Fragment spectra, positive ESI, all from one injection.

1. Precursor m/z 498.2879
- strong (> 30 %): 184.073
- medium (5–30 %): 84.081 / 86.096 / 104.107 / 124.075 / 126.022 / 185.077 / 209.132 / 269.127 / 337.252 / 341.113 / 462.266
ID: Precursor loses 2 H2O to 462.266. Small ions: 104.107 C5H14NO+, 86.096 C5H12N+, 84.081 C5H10N+. Formula: undetermined. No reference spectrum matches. RT = 219 s

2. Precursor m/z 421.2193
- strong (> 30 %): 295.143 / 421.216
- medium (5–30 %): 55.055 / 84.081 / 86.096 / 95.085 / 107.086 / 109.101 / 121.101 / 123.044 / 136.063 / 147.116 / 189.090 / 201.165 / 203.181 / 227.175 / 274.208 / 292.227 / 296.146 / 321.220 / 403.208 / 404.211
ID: Small ions: 147.116 C11H15+, 123.044 C7H7O2+, 121.101 C9H13+, 109.101 C8H13+, 107.086 C8H11+, 95.085 C7H11+, 86.096 C5H12N+, 84.081 C5H10N+, 55.055 C4H7+. Formula: undetermined. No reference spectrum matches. RT = 228 s

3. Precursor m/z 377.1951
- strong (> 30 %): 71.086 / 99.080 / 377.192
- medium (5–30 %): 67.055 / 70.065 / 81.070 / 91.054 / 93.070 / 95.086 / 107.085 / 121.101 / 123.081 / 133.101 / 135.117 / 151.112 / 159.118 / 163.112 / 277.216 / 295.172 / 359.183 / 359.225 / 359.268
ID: Small ions: 163.112 C11H15O+, 151.112 C10H15O+, 135.117 C10H15+, 133.101 C10H13+, 121.101 C9H13+, 107.085 C8H11+, 99.080 C6H11O+, 95.086 C7H11+, 93.070 C7H9+, 91.054 C7H7+, 81.070 C6H9+, 71.086 C5H11+, 70.065 C4H8N+, 67.055 C5H7+. Formula: undetermined. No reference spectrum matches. RT = 249 s

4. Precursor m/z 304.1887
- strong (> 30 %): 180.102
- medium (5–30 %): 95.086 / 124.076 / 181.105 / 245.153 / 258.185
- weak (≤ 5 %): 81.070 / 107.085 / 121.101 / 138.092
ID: Small ions: 124.076 C7H10NO+, 95.086 C7H11+. Formula: undetermined. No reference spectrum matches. RT = 254 s

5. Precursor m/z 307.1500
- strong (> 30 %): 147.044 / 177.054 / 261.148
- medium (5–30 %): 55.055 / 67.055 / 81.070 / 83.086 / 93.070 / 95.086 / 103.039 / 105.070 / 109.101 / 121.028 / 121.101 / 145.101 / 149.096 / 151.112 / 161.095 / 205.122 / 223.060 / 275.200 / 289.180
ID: Small ions: 151.112 C10H15O+, 149.096 C10H13O+, 145.101 C11H13+, 121.101 C9H13+, 109.101 C8H13+, 105.070 C8H9+, 103.039 C4H7O3+, 95.086 C7H11+, 93.070 C7H9+, 83.086 C6H11+, 81.070 C6H9+, 67.055 C5H7+, 55.055 C4H7+. Formula: undetermined. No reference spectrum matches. RT = 264 s

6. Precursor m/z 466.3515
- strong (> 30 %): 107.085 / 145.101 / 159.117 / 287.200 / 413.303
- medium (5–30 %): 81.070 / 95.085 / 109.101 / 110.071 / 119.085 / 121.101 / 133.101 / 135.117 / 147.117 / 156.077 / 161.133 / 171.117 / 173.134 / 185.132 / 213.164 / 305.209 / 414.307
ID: Ion C27H48NO5+, likely [M+NH4]+ of C27H44O5; structure open. Confidence 0.82. RT = 266 s.
Annotated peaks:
  81.070 C6H9+
  95.085 C7H11+
  107.085 C8H11+
  109.101 C8H13+
  119.085 C9H11+
  121.101 C9H13+
  133.101 C10H13+
  135.117 C10H15+
  145.101 C11H13+
  147.117 C11H15+
  159.117 C12H15+
  161.133 C12H17+
  171.117 C13H15+
  185.132 C14H17+
  213.164 C16H21+
  413.303 C27H41O3+ loss of 2 H2O + NH3

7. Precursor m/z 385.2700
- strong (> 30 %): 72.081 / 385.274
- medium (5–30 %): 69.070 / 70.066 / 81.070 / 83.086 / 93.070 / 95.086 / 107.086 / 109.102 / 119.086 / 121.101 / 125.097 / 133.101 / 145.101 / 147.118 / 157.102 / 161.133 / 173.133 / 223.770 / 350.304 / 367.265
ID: Small ions: 173.133 C13H17+, 157.102 C12H13+, 145.101 C11H13+, 133.101 C10H13+, 121.101 C9H13+, 119.086 C9H11+, 109.102 C8H13+, 107.086 C8H11+, 95.086 C7H11+, 93.070 C7H9+, 83.086 C6H11+, 81.070 C6H9+, 72.081 C4H10N+, 69.070 C5H9+. Formula: undetermined. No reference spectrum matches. RT = 267 s

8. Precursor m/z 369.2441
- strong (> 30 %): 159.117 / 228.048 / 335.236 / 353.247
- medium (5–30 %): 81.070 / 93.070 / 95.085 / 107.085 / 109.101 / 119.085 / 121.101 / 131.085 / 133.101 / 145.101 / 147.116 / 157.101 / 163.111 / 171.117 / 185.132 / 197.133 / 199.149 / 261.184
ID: Small ions: 171.117 C13H15+, 159.117 C12H15+, 157.101 C12H13+, 147.116 C11H15+, 145.101 C11H13+, 133.101 C10H13+, 131.085 C10H11+, 121.101 C9H13+, 119.085 C9H11+, 109.101 C8H13+, 107.085 C8H11+, 95.085 C7H11+, 93.070 C7H9+, 81.070 C6H9+. Formula: undetermined. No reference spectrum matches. RT = 268 s

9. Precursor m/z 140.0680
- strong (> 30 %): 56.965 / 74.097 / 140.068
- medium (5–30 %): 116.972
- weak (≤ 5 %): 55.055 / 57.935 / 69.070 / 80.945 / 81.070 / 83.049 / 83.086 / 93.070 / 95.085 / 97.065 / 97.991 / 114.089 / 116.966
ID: Ion formula probably C5H11NNaO2+. This spectrum alone may not be enough to confirm it. Some main peaks are unassigned, so the spectrum may be mixed. RT = 272 s

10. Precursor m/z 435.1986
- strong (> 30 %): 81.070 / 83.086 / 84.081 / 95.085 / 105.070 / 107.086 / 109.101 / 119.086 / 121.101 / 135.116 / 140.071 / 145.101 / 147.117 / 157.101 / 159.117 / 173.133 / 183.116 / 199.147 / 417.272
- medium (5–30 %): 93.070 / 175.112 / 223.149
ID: Small ions: 173.133 C13H17+, 159.117 C12H15+, 157.101 C12H13+, 147.117 C11H15+, 145.101 C11H13+, 140.071 C7H10NO2+, 135.116 C10H15+, 121.101 C9H13+, 119.086 C9H11+, 109.101 C8H13+, 107.086 C8H11+, 105.070 C8H9+, 95.085 C7H11+, 93.070 C7H9+, 84.081 C5H10N+, 83.086 C6H11+, 81.070 C6H9+. Formula: undetermined. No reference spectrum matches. RT = 272 s

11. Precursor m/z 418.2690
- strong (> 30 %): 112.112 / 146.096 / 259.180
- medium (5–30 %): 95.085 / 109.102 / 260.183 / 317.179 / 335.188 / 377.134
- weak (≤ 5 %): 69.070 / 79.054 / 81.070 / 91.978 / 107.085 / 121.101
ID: Ion formula probably C23H36N3O4+. Confidence 0.64. RT = 286 s.
Annotated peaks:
  79.054 C6H7+
  81.070 C6H9+
  95.085 C7H11+
  107.085 C8H11+
  109.102 C8H13+
  112.112 C7H14N+
  121.101 C9H13+
  146.096 C10H12N+
  259.180 C16H23N2O+

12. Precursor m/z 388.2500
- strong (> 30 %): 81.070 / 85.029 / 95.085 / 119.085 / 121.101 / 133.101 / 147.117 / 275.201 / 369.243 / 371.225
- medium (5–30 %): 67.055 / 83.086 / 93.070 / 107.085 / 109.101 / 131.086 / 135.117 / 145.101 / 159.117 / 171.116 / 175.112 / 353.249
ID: Ion formula probably C20H38NO4S+. A better scan would help confirm this. Confidence 0.75. RT = 288 s.
Annotated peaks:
  67.055 C5H7+
  81.070 C6H9+
  83.086 C6H11+
  85.029 C4H5O2+
  93.070 C7H9+
  95.085 C7H11+
  107.085 C8H11+
  109.101 C8H13+
  119.085 C9H11+
  121.101 C9H13+
  131.086 C10H11+
  133.101 C10H13+
  135.117 C10H15+
  145.101 C11H13+
  147.117 C11H15+
  159.117 C12H15+
  171.116 C13H15+
  175.112 C12H15O+
  275.201 C18H27O2+
  371.225 C20H35O4S+ loss of NH3

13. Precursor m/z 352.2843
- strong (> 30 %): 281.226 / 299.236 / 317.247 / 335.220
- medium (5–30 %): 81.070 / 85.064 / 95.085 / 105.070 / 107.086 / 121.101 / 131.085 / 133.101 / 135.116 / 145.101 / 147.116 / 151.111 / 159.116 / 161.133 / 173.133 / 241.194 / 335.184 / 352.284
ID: Ion C21H38NO3+, likely [M+NH4]+ of C21H34O3; structure open. Class: Steroids and steroid derivatives. Confidence 0.89. RT = 290 s.
Ranked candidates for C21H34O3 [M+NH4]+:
  5alpha-pregnan-3alpha,11beta-diol-20-one, CC(=O)C1CCC2C3CCC4CC(O)CCC4(C)C3C(O)CC12C: 0.14
  CC(=O)C1CCC2C3CC(O)C4CC(O)CCC4(C)C3CCC12C: 0.10
  3alpha,12alpha-Dihydroxy-5beta-pregnan-20-one, CC(=O)C1CCC2C3CCC4CC(O)CCC4(C)C3CC(O)C12C: 0.04
  CC(=O)C1(O)CCC2C3CCC4CC(O)CCC4(C)C3CCC21C: 0.04
  something else: 0.68
Annotated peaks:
  81.070 C6H9+
  85.064 C5H9O+
  95.085 C7H11+
  105.070 C8H9+
  107.086 C8H11+
  121.101 C9H13+
  131.085 C10H11+
  133.101 C10H13+
  135.116 C10H15+
  145.101 C11H13+
  147.116 C11H15+
  151.111 C10H15O+
  159.116 C12H15+
  161.133 C12H17+
  173.133 C13H17+
  241.194 C18H25+
  281.226 C21H29+ loss of H9NO3
  299.236 C21H31O+ loss of 2 H2O + NH3
  317.247 C21H33O2+ loss of H2O + NH3
  352.284 precursor

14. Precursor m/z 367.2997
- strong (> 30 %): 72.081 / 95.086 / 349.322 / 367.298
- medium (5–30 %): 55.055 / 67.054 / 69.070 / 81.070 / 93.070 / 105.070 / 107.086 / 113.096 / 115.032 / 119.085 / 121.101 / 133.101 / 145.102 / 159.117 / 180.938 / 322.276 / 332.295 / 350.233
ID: Small ions: 159.117 C12H15+, 145.102 C11H13+, 133.101 C10H13+, 121.101 C9H13+, 119.085 C9H11+, 113.096 C7H13O+, 107.086 C8H11+, 105.070 C8H9+, 95.086 C7H11+, 93.070 C7H9+, 81.070 C6H9+, 72.081 C4H10N+, 69.070 C5H9+, 67.054 C5H7+, 55.055 C4H7+. Formula: undetermined. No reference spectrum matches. RT = 291 s

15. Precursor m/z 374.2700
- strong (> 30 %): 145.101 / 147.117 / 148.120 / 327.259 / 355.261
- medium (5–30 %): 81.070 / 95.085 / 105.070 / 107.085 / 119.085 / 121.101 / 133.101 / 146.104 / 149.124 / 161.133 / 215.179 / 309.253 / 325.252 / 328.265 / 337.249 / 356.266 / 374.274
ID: Small ions: 161.133 C12H17+, 147.117 C11H15+, 145.101 C11H13+, 133.101 C10H13+, 121.101 C9H13+, 119.085 C9H11+, 107.085 C8H11+, 105.070 C8H9+, 95.085 C7H11+, 81.070 C6H9+. Formula: undetermined. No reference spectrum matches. RT = 330 s

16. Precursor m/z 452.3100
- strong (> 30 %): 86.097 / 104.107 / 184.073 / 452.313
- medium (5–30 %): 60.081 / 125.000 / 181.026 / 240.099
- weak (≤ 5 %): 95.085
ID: Small ions: 104.107 C5H14NO+, 86.097 C5H12N+, 60.081 C3H10N+. Formula: undetermined. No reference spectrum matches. RT = 350 s

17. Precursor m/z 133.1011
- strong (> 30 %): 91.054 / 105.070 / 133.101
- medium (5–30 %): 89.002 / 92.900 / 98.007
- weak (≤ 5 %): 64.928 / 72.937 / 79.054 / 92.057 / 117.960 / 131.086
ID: Ion C10H13+, likely [M+H-H2O]+ of C10H14O; structure open. A better scan would help confirm this. Confidence 0.89. RT = 364 s.
Ranked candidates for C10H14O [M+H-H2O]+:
  4-tert-Butylphenol, CC(C)(C)c1ccc(O)cc1: 0.12
  p-Cymen-8-ol, Cc1ccc(C(C)(C)O)cc1: 0.04
  Cuminyl alcohol, CC(C)c1ccc(CO)cc1: 0.03
  something else: 0.81
Annotated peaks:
  79.054 C6H7+ loss of C4H6
  91.054 C7H7+ loss of C3H6
  105.070 C8H9+ loss of C2H4
  133.101 precursor

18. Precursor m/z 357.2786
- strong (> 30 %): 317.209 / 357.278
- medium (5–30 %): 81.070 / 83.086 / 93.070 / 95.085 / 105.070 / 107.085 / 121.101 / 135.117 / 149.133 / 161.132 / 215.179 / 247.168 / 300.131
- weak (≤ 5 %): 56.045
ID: Ion formula C24H37O2+; adduct and structure open. Confidence 1.00. RT = 400 s.
Annotated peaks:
  81.070 C6H9+
  83.086 C6H11+
  93.070 C7H9+
  95.085 C7H11+
  105.070 C8H9+
  107.085 C8H11+
  121.101 C9H13+
  135.117 C10H15+
  149.133 C11H17+
  161.132 C12H17+
  215.179 C16H23+
  357.278 precursor

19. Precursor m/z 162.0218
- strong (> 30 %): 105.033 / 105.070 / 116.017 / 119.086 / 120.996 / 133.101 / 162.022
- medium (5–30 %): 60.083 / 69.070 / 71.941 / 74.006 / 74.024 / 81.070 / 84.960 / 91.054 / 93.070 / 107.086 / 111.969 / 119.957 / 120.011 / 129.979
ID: Ion formula C5H8NO3S+; adduct and structure open. RT = 403 s

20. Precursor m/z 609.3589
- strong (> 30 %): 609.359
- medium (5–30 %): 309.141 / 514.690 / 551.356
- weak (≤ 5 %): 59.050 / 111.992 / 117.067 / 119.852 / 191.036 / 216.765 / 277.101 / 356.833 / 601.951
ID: Ion formula C31H54NaO10+; adduct and structure open. Another ion of the same compound would help confirm this. RT = 413 s

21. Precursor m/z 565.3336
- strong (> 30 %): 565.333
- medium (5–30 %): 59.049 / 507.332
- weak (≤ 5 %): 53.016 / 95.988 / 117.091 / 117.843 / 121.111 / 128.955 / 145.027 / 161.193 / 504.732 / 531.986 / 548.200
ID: Ion formula C29H50NaO9+; adduct and structure open. Another ion of the same compound would help confirm this. RT = 414 s

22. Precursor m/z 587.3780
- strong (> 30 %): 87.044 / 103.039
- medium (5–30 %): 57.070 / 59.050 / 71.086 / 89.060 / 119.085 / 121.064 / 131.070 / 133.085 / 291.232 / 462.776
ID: Likely CCCCCCCCCc1ccc(OCCOCCOCCOCCOCCOCCOCCOCC(=O)O)cc1 (C31H54O10, [M+H]+). Class: Phenol ethers. Confidence 0.74. RT = 415 s.
Ranked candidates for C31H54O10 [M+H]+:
  CCCCCCCCCc1ccc(OCCOCCOCCOCCOCCOCCOCCOCC(=O)O)cc1: 0.74
  something else: 0.26
Annotated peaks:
  57.070 C4H9+ (piece *CCCC)
  59.050 C3H7O+
  71.086 C5H11+ (piece *CCCCC)
  87.044 C4H7O2+
  89.060 C4H9O2+
  103.039 C4H7O3+ (piece *CCOCC(=O)O)
  119.085 C9H11+
  121.064 C8H9O+
  131.070 C6H11O3+
  133.085 C6H13O3+
  291.232 C19H31O2+ (piece *CCOCCOc1ccc(CCCCCCCCC)cc1)

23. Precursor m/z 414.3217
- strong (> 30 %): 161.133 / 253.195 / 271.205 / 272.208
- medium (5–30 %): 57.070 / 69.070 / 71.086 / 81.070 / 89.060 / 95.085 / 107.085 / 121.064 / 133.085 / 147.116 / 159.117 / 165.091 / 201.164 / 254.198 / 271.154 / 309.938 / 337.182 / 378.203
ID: Ion formula probably C23H44NO5+. A better scan would help confirm this. Some main peaks are unassigned, so the spectrum may be mixed. RT = 418 s

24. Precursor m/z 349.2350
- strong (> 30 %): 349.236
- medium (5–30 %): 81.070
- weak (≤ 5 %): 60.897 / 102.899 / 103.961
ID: Ion formula probably C19H34NaO4+. Another ion of the same compound would help confirm this. RT = 429 s

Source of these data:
Source: Mus musculus
Instrument: Q Exactive
Study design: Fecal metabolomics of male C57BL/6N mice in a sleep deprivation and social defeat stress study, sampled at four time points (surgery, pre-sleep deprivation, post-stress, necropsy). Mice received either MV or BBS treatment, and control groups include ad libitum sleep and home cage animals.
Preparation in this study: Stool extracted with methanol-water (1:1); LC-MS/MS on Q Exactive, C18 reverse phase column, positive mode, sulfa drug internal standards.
Treatment: BBS (control)
Material: stool
Latitude and longitude as deposited: 42.06 N, 87.67 W
Strain: C57BL/6N
Time: surgery
Method: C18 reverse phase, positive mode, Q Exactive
Sleep: sleep deprivation
Extract: methanol-water (1:1)
Dataset: ONR Primary - Stool
Keywords: sleep, GNPS, ONR, Stool, Metabolomics
